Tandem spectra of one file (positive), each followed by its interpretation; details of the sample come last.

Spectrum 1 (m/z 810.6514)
491.4145 999
793.6340 576 C51H85O6+ (loss of NH3)
489.3998 206
621.4870 204 C41H65O4+ (loss of C10H23NO2)
183.9965 170
751.5677 125
513.3987 97
285.1650 67
537.4230 64
465.3777 43
267.1884 42
775.6156 39
750.6140 39
515.3307 34
623.4999 34
669.5295 32
565.4406 28
493.4312 27
Result: Ion formula probably C51H88NO6+. RT = 65.2 min

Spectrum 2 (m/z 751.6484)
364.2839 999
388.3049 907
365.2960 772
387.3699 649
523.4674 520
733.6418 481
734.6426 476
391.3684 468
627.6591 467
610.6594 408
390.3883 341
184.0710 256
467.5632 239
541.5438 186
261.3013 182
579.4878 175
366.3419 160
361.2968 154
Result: Ion formula C45H87N2O6+; adduct and structure open. Another ion of the same compound would help confirm this. RT = 65.5 min

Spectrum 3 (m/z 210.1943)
153.1374 999 C9H17N2+ (loss of C3H7N)
138.1267 390 C9H16N+ (loss of C3H8N2)
98.0958 341 C6H12N+ (loss of C6H12N2)
193.1684 181 C12H21N2+ (loss of NH3)
150.0902 162
149.1188 157 C10H15N+•
164.1057 119
210.1947 116 C12H24N3+ (precursor)
153.1091 111
148.1108 105
96.0801 97 C6H10N+ (loss of C6H14N2)
113.1066 96 C6H13N2+ (loss of C6H11N)
152.1057 58
192.1372 52
168.1007 35
178.1215 30
136.1109 28
151.1213 27
Result: Ion C12H24N3+, likely [M+H]+ of C12H23N3; structure open. RT = 65.4 min

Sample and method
Species: Mus musculus
Material: lung
Strain: C57BL/6J
Method: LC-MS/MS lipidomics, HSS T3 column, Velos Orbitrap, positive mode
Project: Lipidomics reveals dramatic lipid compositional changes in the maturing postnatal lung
